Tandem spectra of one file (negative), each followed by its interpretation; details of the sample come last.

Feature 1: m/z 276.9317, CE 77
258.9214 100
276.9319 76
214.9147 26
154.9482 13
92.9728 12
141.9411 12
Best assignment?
Reads as inorganic or metal-containing ion. It comes off at 7.4 min.

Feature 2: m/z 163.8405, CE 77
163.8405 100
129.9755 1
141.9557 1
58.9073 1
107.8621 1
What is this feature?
Reads as inorganic or metal-containing ion. It comes off at 7.4 min.

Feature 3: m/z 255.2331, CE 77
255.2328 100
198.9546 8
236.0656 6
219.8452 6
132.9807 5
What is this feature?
The ion is C16H31O2-. It comes off at 7.4 min.

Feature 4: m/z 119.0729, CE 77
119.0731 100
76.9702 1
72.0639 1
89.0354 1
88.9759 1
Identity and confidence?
Reads as inorganic or metal-containing ion. A better scan would help confirm this. It comes off at 7.4 min.

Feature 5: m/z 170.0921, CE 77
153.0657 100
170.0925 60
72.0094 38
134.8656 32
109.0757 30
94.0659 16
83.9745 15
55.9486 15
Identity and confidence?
Neutral losses: NH3 to 153.0657. It comes off at 7.4 min.

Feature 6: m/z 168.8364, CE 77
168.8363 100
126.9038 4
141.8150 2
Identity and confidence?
Reads as inorganic or metal-containing ion. A better scan would help confirm this. It comes off at 7.4 min.

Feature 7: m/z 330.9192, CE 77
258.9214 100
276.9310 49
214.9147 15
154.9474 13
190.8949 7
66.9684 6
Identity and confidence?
Reads as inorganic or metal-containing ion. It comes off at 7.4 min.

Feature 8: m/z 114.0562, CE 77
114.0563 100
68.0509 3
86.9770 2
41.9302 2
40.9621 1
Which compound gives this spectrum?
The ion is C5H8NO2-. It comes off at 7.4 min.

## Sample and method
Acquired on: Thermo Orbitrap Exploris 240
Sample: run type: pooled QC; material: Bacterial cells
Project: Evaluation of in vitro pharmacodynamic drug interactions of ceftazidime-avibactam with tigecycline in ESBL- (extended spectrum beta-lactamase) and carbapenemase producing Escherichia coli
